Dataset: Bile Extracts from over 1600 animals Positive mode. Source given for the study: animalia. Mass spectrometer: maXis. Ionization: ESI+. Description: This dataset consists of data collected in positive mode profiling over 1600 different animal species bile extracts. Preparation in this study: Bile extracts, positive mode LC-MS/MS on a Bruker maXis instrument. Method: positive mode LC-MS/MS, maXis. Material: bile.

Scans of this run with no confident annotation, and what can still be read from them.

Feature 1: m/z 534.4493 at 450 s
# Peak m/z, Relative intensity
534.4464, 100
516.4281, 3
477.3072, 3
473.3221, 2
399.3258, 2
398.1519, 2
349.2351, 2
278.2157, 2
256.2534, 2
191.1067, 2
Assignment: Best ion formula, uncertain: C31H61NNaO4+. Another ion of the same compound would help confirm this.

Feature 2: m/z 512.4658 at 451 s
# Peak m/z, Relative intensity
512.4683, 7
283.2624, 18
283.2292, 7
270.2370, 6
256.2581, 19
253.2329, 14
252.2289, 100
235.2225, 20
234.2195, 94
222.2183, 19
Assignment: Best ion formula, uncertain: C31H62NO4+. Much of the strong signal is not assigned to this ion.

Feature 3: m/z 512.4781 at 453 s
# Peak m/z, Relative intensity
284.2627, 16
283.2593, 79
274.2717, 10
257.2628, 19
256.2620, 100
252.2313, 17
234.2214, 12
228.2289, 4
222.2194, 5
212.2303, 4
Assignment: Formula candidates: C30H62N3O3+ (score 0.19, explains 69%). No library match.
